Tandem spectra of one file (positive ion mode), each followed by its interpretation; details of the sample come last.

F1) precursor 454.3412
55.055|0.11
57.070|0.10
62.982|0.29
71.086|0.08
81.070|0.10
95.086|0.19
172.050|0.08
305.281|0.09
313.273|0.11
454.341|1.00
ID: By mass alone: 95.086 C7H11+, 81.070 C6H9+, 71.086 C5H11+, 57.070 C4H9+, 55.055 C4H7+. No formula scored well. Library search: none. Elutes at 8.5 min.

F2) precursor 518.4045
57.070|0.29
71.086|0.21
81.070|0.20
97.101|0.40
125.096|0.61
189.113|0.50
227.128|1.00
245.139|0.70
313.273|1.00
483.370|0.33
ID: Tentative composition C28H56NO7+. Elutes at 8.4 min.
Assigned peaks: 313.273: C19H37O3+; 245.139: C12H21O5+; 227.128: C12H19O4+; 189.113: C9H17O4+; 125.096: C8H13O+; 97.101: C7H13+; 81.070: C6H9+; 71.086: C5H11+; 57.070: C4H9+

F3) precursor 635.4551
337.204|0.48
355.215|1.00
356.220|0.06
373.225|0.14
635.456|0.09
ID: Formula candidates: C34H69O6P2+ (score 0.33, explains 100%). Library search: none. Elutes at 7.2 min.

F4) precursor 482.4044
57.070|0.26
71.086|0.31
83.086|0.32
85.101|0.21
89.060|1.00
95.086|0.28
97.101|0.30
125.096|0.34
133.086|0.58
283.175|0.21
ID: Ion C25H56NO7+, likely [M+NH4]+ of C25H52O7; structure open. This scan alone may not settle the call. Confidence 0.90. Elutes at 7.5 min.
Structure candidates for C25H52O7 [M+NH4]+, most likely first: CCCCCCCCCCCCCOCCOCCOCCOCCOCCOCCO (0.28); CC(C)CCCCCCCCCCOCCOCCOCCOCCOCCOCCO (0.09); something else (0.63)
Assigned peaks: 283.175: C12H27O7+ loss of C13H29N; 125.096: C8H13O+; 97.101: C7H13+; 95.086: C7H11+; 85.101: C6H13+; 83.086: C6H11+; 71.086: C5H11+; 57.070: C4H9+

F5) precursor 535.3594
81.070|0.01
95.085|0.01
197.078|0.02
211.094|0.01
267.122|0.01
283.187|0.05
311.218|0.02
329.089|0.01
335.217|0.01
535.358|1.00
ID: By mass alone: 95.085 C7H11+, 81.070 C6H9+. No formula scored well. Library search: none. Elutes at 8.4 min.

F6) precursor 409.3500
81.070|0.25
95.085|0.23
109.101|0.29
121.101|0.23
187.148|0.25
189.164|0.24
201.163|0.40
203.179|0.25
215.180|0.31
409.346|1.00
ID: By mass alone: 121.101 C9H13+, 109.101 C8H13+, 95.085 C7H11+, 81.070 C6H9+. No formula scored well. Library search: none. Elutes at 8.0 min.

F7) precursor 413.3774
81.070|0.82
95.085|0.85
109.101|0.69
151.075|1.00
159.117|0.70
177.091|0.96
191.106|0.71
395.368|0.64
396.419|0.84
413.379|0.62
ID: Composition C29H49O+; not identified further. Confidence 0.97. Elutes at 7.3 min.
Assigned peaks: 413.379: precursor; 395.368: C29H47+ loss of H2O; 159.117: C12H15+; 109.101: C8H13+; 95.085: C7H11+; 81.070: C6H9+

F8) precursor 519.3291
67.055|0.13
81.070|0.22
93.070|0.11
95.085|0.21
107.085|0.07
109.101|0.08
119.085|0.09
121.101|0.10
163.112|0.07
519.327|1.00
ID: By mass alone: 163.112 C11H15O+, 121.101 C9H13+, 119.085 C9H11+, 109.101 C8H13+, 107.085 C8H11+, 95.085 C7H11+, 93.070 C7H9+, 81.070 C6H9+, 67.055 C5H7+. Formula candidates: C30H47O7+ (score 0.28, explains 89%); C25H52KO8+ (score 0.17, explains 89%); C28H48NaO7+ (score 0.12, explains 89%). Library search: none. Elutes at 7.1 min.

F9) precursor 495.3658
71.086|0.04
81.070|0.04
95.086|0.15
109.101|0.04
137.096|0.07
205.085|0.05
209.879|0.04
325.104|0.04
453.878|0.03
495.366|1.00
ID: By mass alone: 137.096 C9H13O+, 109.101 C8H13+, 95.086 C7H11+, 81.070 C6H9+, 71.086 C5H11+. Formula candidates: C29H51O6+ (score 0.35, explains 59%). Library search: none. Elutes at 8.5 min.

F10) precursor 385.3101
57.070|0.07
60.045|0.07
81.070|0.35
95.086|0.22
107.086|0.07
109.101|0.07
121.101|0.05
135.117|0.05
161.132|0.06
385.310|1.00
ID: Tentative composition C26H41O2+. Confidence 0.58. Elutes at 7.6 min.
Assigned peaks: 385.310: precursor; 161.132: C12H17+; 135.117: C10H15+; 121.101: C9H13+; 109.101: C8H13+; 107.086: C8H11+; 95.086: C7H11+; 81.070: C6H9+; 57.070: C4H9+

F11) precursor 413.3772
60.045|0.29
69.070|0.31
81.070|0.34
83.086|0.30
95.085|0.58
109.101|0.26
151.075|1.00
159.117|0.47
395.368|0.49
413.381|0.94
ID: Losses from the precursor: H2O to 395.368. By mass alone: 159.117 C12H15+, 151.075 C9H11O2+, 109.101 C8H13+, 95.085 C7H11+, 83.086 C6H11+, 81.070 C6H9+, 69.070 C5H9+, 60.045 C2H6NO+. No formula scored well. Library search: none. Elutes at 8.5 min.

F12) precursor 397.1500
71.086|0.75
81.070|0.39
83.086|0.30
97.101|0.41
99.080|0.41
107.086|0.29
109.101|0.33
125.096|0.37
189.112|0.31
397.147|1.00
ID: By mass alone: 125.096 C8H13O+, 109.101 C8H13+, 107.086 C8H11+, 99.080 C6H11O+, 97.101 C7H13+, 83.086 C6H11+, 81.070 C6H9+, 71.086 C5H11+. Formula candidates: C19H25O9+ (score 0.23, explains 100%). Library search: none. Elutes at 7.9 min.

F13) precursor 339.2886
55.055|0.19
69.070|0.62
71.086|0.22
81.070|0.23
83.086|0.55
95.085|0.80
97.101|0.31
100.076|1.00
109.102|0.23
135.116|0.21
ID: Composition C21H39O3+; not identified further. Confidence 0.99. Elutes at 8.0 min.
Assigned peaks: 135.116: C10H15+; 109.102: C8H13+; 97.101: C7H13+; 95.085: C7H11+; 83.086: C6H11+; 81.070: C6H9+; 71.086: C5H11+; 69.070: C5H9+; 55.055: C4H7+

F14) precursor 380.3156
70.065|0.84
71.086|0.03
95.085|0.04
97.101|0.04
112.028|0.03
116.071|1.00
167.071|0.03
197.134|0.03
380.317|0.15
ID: Tentatively the lipid FA 18:2 amide of valine (C23H41NO3, [M+H]+). Confidence 0.58. Elutes at 8.0 min.
Assigned peaks: 380.317: precursor; 116.071: C5H10NO2+; 70.065: C4H8N+

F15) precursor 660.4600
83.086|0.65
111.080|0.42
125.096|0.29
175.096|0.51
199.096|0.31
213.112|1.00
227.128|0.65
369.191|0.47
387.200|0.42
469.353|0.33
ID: Formula candidates: C35H67NO8P+ (score 0.57, explains 100%). The first would be C35H66NO8P as [M+H]+. Under C35H67NO8P+: peaks explained: 227.128 C12H19O4+, 213.112 C11H17O4+, 199.096 C10H15O4+, 175.096 C8H15O4+, 125.096 C8H13O+, 111.080 C7H11O+, 83.086 C6H11+. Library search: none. Elutes at 8.6 min.

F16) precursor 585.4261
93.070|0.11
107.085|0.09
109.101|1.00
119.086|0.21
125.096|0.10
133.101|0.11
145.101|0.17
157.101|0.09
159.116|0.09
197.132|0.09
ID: [M+H]+ of C40H56O3; a weak lead is Antheraxanthin, CC(C=CC=C(C)C=CC1=C(C)CC(O)CC1(C)C)=CC=CC=C(C)C=CC=C(C)C=CC12OC1(C)CC(O)CC2(C)C or something close to it. Confidence 0.64. Elutes at 8.4 min.
Structure candidates for C40H56O3 [M+H]+, most likely first: capsanthin, CC(C=CC=C(C)C=CC(=O)C1(C)CC(O)CC1(C)C)=CC=CC=C(C)C=CC=C(C)C=CC1=C(C)CC(O)CC1(C)C (0.30); Antheraxanthin, CC(C=CC=C(C)C=CC1=C(C)CC(O)CC1(C)C)=CC=CC=C(C)C=CC=C(C)C=CC12OC1(C)CC(O)CC2(C)C (0.26); CC(=O)CCCC(C)(C)C(=O)C=CC(C)=CC=CC(C)=CC=CC=C(C)C=CC=C(C)C=CC12OC1(C)CCCC2(C)C (0.06); something else (0.38)
Assigned peaks: 197.132: C15H17+; 159.116: C12H15+; 157.101: C12H13+; 145.101: C11H13+; 133.101: C10H13+; 125.096: C8H13O+; 119.086: C9H11+; 109.101: C8H13+; 107.085: C8H11+; 93.070: C7H9+

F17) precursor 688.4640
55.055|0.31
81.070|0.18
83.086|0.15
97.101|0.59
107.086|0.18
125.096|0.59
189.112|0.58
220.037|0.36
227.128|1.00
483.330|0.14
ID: By mass alone: 125.096 C8H13O+, 107.086 C8H11+, 97.101 C7H13+, 83.086 C6H11+, 81.070 C6H9+, 55.055 C4H7+. Formula candidates: C36H66NO11+ (score 0.15, explains 97%). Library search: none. Elutes at 7.4 min.

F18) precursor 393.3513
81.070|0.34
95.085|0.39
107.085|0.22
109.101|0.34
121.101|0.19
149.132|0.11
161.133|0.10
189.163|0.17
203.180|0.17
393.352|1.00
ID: By mass alone: 161.133 C12H17+, 149.132 C11H17+, 121.101 C9H13+, 109.101 C8H13+, 107.085 C8H11+, 95.085 C7H11+, 81.070 C6H9+. No formula scored well. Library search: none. Elutes at 7.9 min.

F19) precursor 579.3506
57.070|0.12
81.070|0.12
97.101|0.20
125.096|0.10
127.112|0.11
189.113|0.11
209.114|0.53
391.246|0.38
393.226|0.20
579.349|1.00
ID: Tentative composition C30H52NaO9+. Elutes at 7.4 min.
Assigned peaks: 579.349: precursor; 391.246: C21H36NaO5+ loss of C9H16O4; 209.114: C10H18NaO3+; 189.113: C9H17O4+; 127.112: C8H15O+; 125.096: C8H13O+; 97.101: C7H13+; 81.070: C6H9+; 57.070: C4H9+

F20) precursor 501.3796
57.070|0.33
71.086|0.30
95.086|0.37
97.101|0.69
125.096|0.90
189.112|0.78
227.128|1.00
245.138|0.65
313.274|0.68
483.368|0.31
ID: Tentative composition C28H53O7+. Elutes at 8.4 min.
Assigned peaks: 483.368: C28H51O6+ loss of H2O; 313.274: C19H37O3+ loss of C9H16O4; 245.138: C12H21O5+; 227.128: C12H19O4+; 189.112: C9H17O4+; 125.096: C8H13O+; 97.101: C7H13+; 95.086: C7H11+; 71.086: C5H11+; 57.070: C4H9+

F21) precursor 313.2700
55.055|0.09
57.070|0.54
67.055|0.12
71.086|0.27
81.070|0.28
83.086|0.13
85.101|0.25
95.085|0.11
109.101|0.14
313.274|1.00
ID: By mass alone: 109.101 C8H13+, 95.085 C7H11+, 85.101 C6H13+, 83.086 C6H11+, 81.070 C6H9+, 71.086 C5H11+, 67.055 C5H7+, 57.070 C4H9+, 55.055 C4H7+. No formula scored well. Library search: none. Elutes at 7.4 min.

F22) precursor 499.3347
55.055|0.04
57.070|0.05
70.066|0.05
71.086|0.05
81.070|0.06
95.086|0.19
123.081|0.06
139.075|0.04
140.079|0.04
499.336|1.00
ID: By mass alone: 123.081 C8H11O+, 95.086 C7H11+, 81.070 C6H9+, 71.086 C5H11+, 70.066 C4H8N+, 57.070 C4H9+, 55.055 C4H7+. No formula scored well. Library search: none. Elutes at 7.9 min.

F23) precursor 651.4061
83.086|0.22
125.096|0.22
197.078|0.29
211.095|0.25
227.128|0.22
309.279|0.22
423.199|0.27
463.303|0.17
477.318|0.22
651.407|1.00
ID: Tentative composition C32H55N6O8+. The call may need more than this one scan. Confidence 0.74. Elutes at 8.3 min.
Assigned peaks: 651.407: precursor; 463.303: C23H39N6O4+ loss of C9H16O4; 423.199: C18H27N6O6+; 309.279: C20H37O2+; 227.128: C12H19O4+; 211.095: C9H13N3O3+•; 197.078: C6H9N6O2+; 125.096: C8H13O+; 83.086: C6H11+

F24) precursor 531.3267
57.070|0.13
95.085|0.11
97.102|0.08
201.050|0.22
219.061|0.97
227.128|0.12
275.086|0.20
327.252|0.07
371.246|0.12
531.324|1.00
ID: By mass alone: 97.102 C7H13+, 95.085 C7H11+, 57.070 C4H9+. No formula scored well. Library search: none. Elutes at 8.3 min.

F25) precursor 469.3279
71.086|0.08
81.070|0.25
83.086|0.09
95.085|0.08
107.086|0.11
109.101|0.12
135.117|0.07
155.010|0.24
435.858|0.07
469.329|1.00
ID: Formula candidates: C23H50O7P+ (score 0.52, explains 79%); C28H46NaO4+ (score 0.09, explains 79%). The first would be C23H49O7P as [M+H]+. Under C23H50O7P+: main product ions: 155.010 C3H8O5P+, 135.117 C10H15+, 109.101 C8H13+, 107.086 C8H11+, 95.085 C7H11+, 83.086 C6H11+, 81.070 C6H9+, 71.086 C5H11+. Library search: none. Elutes at 7.5 min.

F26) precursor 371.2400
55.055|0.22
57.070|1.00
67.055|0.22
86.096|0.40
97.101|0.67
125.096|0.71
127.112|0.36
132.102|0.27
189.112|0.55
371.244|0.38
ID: By mass alone: 132.102 C6H14NO2+, 127.112 C8H15O+, 125.096 C8H13O+, 97.101 C7H13+, 86.096 C5H12N+, 67.055 C5H7+, 57.070 C4H9+. No formula scored well. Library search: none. Elutes at 8.2 min.

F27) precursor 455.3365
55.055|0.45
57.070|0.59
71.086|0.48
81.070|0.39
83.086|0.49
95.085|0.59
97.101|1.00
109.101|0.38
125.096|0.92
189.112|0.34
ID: Formula candidates: C26H47O6+ (score 0.85, explains 95%). The first would be C26H46O6 as [M+H]+. Under C26H47O6+: main product ions: 189.112 C9H17O4+, 125.096 C8H13O+, 109.101 C8H13+, 97.101 C7H13+, 95.085 C7H11+, 83.086 C6H11+, 81.070 C6H9+, 71.086 C5H11+, 57.070 C4H9+, 55.055 C4H7+. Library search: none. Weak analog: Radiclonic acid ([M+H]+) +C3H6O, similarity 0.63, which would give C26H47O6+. Elutes at 8.4 min.

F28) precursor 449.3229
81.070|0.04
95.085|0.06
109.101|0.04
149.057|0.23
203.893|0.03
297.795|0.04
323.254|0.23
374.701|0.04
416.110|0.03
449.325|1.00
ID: By mass alone: 109.101 C8H13+, 95.085 C7H11+, 81.070 C6H9+. No formula scored well. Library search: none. Elutes at 7.9 min.

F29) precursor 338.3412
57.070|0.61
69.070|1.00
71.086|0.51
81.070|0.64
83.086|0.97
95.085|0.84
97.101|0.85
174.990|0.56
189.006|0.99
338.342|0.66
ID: Likely the lipid FA 22:1 amide (C22H43NO, [M+H]+). Confidence 0.81. Elutes at 8.3 min.
Assigned peaks: 338.342: precursor; 97.101: C7H13+; 95.085: C7H11+; 83.086: C6H11+; 81.070: C6H9+; 71.086: C5H11+; 69.070: C5H9+; 57.070: C4H9+

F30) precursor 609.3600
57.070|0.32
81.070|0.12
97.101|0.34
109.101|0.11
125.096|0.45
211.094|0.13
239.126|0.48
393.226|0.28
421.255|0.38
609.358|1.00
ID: By mass alone: 125.096 C8H13O+, 109.101 C8H13+, 97.101 C7H13+, 81.070 C6H9+, 57.070 C4H9+. Formula candidates: C31H54NaO10+ (score 0.45, explains 91%). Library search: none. Elutes at 7.8 min.

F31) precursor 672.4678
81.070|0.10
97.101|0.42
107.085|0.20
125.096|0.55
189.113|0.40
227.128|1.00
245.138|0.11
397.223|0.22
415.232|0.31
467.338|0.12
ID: Tentative composition C36H66NO10+. Elutes at 8.3 min.
Assigned peaks: 467.338: C27H47O6+; 415.232: C21H35O8+; 397.223: C21H33O7+; 245.138: C12H21O5+; 227.128: C12H19O4+; 189.113: C9H17O4+; 125.096: C8H13O+; 107.085: C8H11+; 97.101: C7H13+; 81.070: C6H9+

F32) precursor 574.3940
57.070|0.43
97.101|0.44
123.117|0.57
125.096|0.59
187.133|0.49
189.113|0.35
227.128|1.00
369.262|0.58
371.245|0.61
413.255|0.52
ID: Tentative composition C30H56NO9+. Elutes at 7.4 min.
Assigned peaks: 413.255: C22H37O7+ loss of C8H19NO2; 369.262: C21H37O5+; 227.128: C12H19O4+; 189.113: C9H17O4+; 187.133: C10H19O3+; 125.096: C8H13O+; 123.117: C9H15+; 97.101: C7H13+; 57.070: C4H9+

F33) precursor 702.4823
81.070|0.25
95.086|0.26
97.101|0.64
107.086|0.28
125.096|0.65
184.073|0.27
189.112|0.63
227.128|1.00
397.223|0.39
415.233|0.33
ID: By mass alone: 125.096 C8H13O+, 107.086 C8H11+, 97.101 C7H13+, 95.086 C7H11+, 81.070 C6H9+. No formula scored well. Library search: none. Elutes at 7.5 min.

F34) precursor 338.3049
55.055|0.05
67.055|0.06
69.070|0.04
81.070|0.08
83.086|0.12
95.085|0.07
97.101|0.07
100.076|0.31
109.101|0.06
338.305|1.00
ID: [M+H-H2O]+ of C21H41NO3; a weak lead is N-Stearoyl alanine, CCCCCCCCCCCCCCCCCC(=O)NC(C)C(=O)O or something close to it. Confidence 0.64. Elutes at 8.1 min.
Assigned peaks: 338.305: precursor; 109.101: C8H13+; 100.076: C5H10NO+; 97.101: C7H13+; 95.085: C7H11+; 83.086: C6H11+; 81.070: C6H9+; 69.070: C5H9+; 67.055: C5H7+; 55.055: C4H7+

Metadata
Organism or sample type: Homo sapiens
Mass spectrometer: Q Exactive
Run details: extract: ethanol-water (9:1); material: stool; time: visit 2; treatment: sleep restriction/sleep loss; method: C18 reverse phase, positive mode, Q Exactive
Data set: ONR Primary - Stool
Repository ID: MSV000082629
